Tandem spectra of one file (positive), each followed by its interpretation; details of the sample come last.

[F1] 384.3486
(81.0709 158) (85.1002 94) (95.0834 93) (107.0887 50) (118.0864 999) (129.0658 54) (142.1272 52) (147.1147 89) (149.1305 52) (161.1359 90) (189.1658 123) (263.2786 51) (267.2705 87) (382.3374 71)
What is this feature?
Best ion formula, uncertain: C23H46NO3+. Likely class: Carboxylic acids and derivatives. tR 403 s.
Ranked candidates for C23H45NO3 [M+H]+: N-Stearoyl valine, CCCCCCCCCCCCCCCCCC(=O)NC(C(=O)O)C(C)C, p=0.09; 2-(octadecanoylamino)pentanoic acid, CCCCCCCCCCCCCCCCCC(=O)NC(CCC)C(=O)O, p=0.05; not listed, p=0.86
Annotated peaks: 85.1002 C6H13+; 118.0864 C5H12NO2+

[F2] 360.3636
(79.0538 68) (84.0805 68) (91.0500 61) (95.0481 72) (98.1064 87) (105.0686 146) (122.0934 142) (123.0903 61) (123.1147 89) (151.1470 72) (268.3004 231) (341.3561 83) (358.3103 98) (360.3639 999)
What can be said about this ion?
Low-mass fragments fit 151.1470 C11H19+, 84.0805 C5H10N+, 79.0538 C6H7+. tR 423 s.

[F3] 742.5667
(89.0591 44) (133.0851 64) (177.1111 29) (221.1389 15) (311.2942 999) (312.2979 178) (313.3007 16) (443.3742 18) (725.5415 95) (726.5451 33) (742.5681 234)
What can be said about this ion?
[M+NH4]+ of C38H76O12; a weak lead is CCCCCCCCCCCCCCCCCC(=O)OCCOCCOCCOCCOCCOCCOCCOCCOCCOCCO or something close to it. Likely class: Fatty Acyls. tR 373 s.
Ranked candidates for C38H76O12 [M+NH4]+: CCCCCCCCCCCCCCCCCC(=O)OCCOCCOCCOCCOCCOCCOCCOCCOCCOCCO, p=0.69; not listed, p=0.31
Annotated peaks: 89.0591 C4H9O2+; 133.0851 C6H13O3+; 311.2942 C20H39O2+; 725.5415 C38H77O12+; 742.5681 C38H80NO12+ precursor

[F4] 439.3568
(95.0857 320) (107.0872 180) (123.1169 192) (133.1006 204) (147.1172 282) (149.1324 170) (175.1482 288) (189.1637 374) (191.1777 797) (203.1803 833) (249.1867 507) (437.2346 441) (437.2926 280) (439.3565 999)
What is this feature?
Composition C30H47O2+; not identified further. tR 364 s.

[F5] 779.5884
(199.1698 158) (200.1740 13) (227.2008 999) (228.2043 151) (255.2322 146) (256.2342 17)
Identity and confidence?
Best ion formula, uncertain: C42H83O12+. This ion alone may not settle the call. tR 440 s.
Annotated peaks: 227.2008 C14H27O2+; 255.2322 C16H31O2+

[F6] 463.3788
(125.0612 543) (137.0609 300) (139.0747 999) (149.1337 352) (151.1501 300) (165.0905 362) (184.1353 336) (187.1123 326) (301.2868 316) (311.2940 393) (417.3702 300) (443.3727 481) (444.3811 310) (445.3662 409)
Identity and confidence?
Precursor loses H2O to 445.3662, HF to 443.3727. tR 435 s.

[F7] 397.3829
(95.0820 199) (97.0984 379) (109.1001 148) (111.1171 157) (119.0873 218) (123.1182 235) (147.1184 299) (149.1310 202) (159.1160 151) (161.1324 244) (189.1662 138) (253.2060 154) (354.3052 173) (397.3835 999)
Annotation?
Best ion formula, uncertain: C29H49+. tR 421 s.

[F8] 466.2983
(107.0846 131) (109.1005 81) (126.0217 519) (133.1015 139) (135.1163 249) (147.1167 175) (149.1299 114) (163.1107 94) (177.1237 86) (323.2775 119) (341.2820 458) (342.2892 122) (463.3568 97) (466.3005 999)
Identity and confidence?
Low-mass fragments fit 147.1167 C11H15+, 135.1163 C10H15+, 133.1015 C10H13+, 109.1005 C8H13+, 107.0846 C8H11+. tR 410 s.

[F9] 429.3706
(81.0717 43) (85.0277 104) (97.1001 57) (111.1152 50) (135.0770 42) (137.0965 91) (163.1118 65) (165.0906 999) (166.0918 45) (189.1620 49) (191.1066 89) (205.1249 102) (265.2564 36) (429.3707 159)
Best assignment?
Best ion formula, uncertain: C29H49O2+. tR 421 s.
Annotated peaks: 85.0277 C4H5O2+; 97.1001 C7H13+; 137.0965 C9H13O+; 163.1118 C11H15O+; 165.0906 C10H13O2+; 191.1066 C12H15O2+; 429.3707 C29H49O2+ precursor

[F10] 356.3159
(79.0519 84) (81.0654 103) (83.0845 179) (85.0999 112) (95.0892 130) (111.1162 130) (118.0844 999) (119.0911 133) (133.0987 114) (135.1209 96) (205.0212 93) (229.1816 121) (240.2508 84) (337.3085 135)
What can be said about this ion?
Composition C21H42NO3+; not identified further. Some main peaks are unassigned, so the spectrum may be mixed. tR 362 s.

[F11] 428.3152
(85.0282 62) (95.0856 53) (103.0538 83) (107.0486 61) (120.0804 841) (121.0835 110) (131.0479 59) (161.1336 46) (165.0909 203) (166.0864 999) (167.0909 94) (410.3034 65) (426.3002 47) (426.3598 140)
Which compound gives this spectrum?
C27H42NO3+; most likely C27H41NO3 as [M+H]+. No structure assigned. Likely class: Carboxylic acids and derivatives. tR 362 s.
Annotated peaks: 85.0282 C4H5O2+; 95.0856 C7H11+; 103.0538 C8H7+; 107.0486 C7H7O+; 120.0804 C8H10N+; 131.0479 C9H7O+; 165.0909 C10H13O2+; 166.0864 C9H12NO2+; 410.3034 C27H40NO2+

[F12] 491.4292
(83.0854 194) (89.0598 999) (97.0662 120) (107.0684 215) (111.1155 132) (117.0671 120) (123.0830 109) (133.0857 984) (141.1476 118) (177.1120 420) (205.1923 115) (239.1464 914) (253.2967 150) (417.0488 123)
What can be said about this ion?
C28H59O6+; most likely C28H58O6 as [M+H]+. No structure assigned. tR 425 s.

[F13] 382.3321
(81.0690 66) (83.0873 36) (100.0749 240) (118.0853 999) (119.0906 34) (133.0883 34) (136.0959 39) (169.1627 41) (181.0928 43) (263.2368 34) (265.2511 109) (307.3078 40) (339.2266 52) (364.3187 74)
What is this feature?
A weak lead: FA 18:1 amide of valine, C23H43NO3, [M+H]+. tR 371 s.
Annotated peaks: 81.0690 C6H9+; 100.0749 C5H10NO+; 118.0853 C5H12NO2+; 265.2511 C18H33O+; 364.3187 C23H42NO2+

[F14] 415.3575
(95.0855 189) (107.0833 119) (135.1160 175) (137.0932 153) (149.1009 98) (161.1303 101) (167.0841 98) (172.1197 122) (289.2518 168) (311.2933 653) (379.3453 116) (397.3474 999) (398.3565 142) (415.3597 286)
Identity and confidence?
Composition C28H47O2+; not identified further. tR 416 s.

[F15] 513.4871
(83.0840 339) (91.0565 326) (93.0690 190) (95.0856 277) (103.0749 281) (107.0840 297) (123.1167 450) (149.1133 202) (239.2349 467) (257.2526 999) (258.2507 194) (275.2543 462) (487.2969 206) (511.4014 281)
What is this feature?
Low-mass fragments fit 123.1167 C9H15+, 95.0856 C7H11+, 93.0690 C7H9+. tR 396 s.

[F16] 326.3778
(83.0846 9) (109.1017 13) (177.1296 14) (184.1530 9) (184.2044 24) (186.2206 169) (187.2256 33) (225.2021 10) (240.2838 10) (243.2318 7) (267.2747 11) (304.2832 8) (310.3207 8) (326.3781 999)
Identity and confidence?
[M]+ of C22H48N; probably Didecyl-dimethylammonium, CCCCCCCCCC[N+](C)(C)CCCCCCCCCC or a near isomer. Likely class: Organonitrogen compounds. tR 365 s.
Ranked candidates for C22H48N [M]+: Didecyl-dimethylammonium, CCCCCCCCCC[N+](C)(C)CCCCCCCCCC, p=0.39; not listed, p=0.61
Annotated peaks: 83.0846 C6H11+; 186.2206 C12H28N+; 326.3781 C22H48N+ precursor

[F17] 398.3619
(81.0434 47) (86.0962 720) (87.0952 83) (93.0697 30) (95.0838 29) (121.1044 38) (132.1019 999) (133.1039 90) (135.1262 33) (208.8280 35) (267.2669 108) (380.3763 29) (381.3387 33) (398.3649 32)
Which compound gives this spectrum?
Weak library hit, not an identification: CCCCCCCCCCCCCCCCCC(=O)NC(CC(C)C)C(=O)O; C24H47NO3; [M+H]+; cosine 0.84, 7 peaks. Candidate ion formulas, none certain: C24H48NO3+, score 0.95. If right, neutral C24H47NO3, [M+H]+. Assuming C24H48NO3+: fragments: 267.2669 C18H35O+, 132.1019 C6H14NO2+, 86.0962 C5H12N+. tR 413 s.

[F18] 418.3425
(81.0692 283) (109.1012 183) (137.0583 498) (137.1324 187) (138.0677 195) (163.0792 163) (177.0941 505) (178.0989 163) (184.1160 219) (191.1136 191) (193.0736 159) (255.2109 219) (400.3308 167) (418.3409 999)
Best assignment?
Precursor loses H2O to 400.3308. Low-mass fragments fit 137.1324 C10H17+, 109.1012 C8H13+, 81.0692 C6H9+. tR 393 s.

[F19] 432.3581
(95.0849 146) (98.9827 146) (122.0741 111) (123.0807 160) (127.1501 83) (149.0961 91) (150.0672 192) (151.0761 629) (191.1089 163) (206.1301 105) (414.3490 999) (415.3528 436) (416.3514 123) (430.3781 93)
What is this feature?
Low-mass fragments fit 149.0961 C10H13O+, 123.0807 C8H11O+, 95.0849 C7H11+. tR 403 s.

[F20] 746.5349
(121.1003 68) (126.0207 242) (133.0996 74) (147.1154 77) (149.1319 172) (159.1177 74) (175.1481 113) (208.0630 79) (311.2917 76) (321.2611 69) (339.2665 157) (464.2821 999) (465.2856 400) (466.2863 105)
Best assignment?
Low-mass fragments fit 149.1319 C11H17+, 121.1003 C9H13+. tR 379 s.

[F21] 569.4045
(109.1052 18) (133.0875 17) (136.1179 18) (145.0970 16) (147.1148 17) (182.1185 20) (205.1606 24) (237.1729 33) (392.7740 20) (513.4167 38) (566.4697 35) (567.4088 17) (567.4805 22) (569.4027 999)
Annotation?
Best ion formula, uncertain: C30H58NaO8+. This scan alone may not settle the call. tR 411 s.

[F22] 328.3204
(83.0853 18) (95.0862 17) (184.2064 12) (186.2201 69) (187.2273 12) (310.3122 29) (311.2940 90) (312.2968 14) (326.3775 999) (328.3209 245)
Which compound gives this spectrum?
Best ion formula, uncertain: C20H42NO2+. Some main peaks are unassigned, so the spectrum may be mixed. tR 365 s.

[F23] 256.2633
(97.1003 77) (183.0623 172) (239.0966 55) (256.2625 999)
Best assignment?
Composition C16H34NO+; not identified further. tR 415 s.

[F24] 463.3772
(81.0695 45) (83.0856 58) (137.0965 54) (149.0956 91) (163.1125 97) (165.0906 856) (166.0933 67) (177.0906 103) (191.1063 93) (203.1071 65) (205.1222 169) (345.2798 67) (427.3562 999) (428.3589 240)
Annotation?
[M+H]+ of C29H50O4; a weak lead is Cc1c(C)c2c(c(C)c1O)CCC(C)(CCCC(C)CCCC(C)(O)CCCC(C)(C)O)O2 or something close to it. Likely class: Prenol lipids. tR 358 s.
Ranked candidates for C29H50O4 [M+H]+: Cc1c(C)c2c(c(C)c1O)CCC(C)(CCCC(C)CCCC(C)(O)CCCC(C)(C)O)O2, p=0.29; CC1=C(C)C(=O)C(CCC(C)(O)CCCC(C)CCCC(C)CCCC(C)(C)O)=C(C)C1=O, p=0.10; Cc1c(C)c2c(c(C)c1O)CCC(C)(CCCC(C)CC(O)CC(C)CCCC(C)(C)O)O2, p=0.09; Cc1c(C)c2c(c(C)c1O)CC(O)C(C)(CCCC(C)CCCC(C)CCCC(C)CO)O2 (in silico), p=0.04; not listed, p=0.48
Annotated peaks: 81.0695 C6H9+; 83.0856 C6H11+; 137.0965 C9H13O+; 149.0956 C10H13O+; 165.0906 C10H13O2+; 177.0906 C11H13O2+; 191.1063 C12H15O2+; 203.1071 C13H15O2+; 205.1222 C13H17O2+; 427.3562 C29H47O2+

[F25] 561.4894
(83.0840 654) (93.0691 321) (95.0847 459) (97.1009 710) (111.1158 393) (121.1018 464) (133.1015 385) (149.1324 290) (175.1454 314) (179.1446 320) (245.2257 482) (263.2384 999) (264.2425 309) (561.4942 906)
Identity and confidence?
Low-mass fragments fit 149.1324 C11H17+, 133.1015 C10H13+, 111.1158 C8H15+, 97.1009 C7H13+, 95.0847 C7H11+, 93.0691 C7H9+. tR 369 s.

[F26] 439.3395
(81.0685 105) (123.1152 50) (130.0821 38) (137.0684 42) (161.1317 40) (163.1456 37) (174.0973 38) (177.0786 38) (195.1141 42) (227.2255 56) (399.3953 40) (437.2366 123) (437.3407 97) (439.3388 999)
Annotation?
Best ion formula, uncertain: C24H48NaO5+. This ion alone may not settle the call. tR 416 s.

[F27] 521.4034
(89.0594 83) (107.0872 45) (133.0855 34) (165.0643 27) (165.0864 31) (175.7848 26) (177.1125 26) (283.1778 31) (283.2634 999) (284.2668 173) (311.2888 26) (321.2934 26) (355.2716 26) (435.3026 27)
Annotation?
[M+H]+ of C28H56O8; a weak lead is CCCCCCCCCCCCCCCC(=O)OCCOCCOCCOCCOCCOCCO or something close to it. tR 354 s.
Ranked candidates for C28H56O8 [M+H]+: CCCCCCCCCCCCCCCC(=O)OCCOCCOCCOCCOCCOCCO, p=0.60; not listed, p=0.40
Annotated peaks: 283.2634 C18H35O2+

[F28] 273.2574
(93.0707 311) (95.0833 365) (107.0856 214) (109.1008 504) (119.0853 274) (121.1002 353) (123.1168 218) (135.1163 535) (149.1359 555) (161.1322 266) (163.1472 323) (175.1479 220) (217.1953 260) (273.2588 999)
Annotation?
Precursor loses C4H8 to 217.1953. Low-mass fragments fit 163.1472 C12H19+, 161.1322 C12H17+, 135.1163 C10H15+, 123.1168 C9H15+, 121.1002 C9H13+, 119.0853 C9H11+, 109.1008 C8H13+, 107.0856 C8H11+. tR 378 s.

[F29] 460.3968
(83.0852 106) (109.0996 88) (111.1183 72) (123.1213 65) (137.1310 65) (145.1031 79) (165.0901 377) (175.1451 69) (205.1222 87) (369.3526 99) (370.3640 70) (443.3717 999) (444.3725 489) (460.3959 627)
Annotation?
Best ion formula, uncertain: C30H54NS+. tR 399 s.

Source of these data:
Species: Homo sapiens
Mass spectrometer: maXis
Treatment: diet with more than 30 types of plants
Method: maXis QTOF LC-MS
Project: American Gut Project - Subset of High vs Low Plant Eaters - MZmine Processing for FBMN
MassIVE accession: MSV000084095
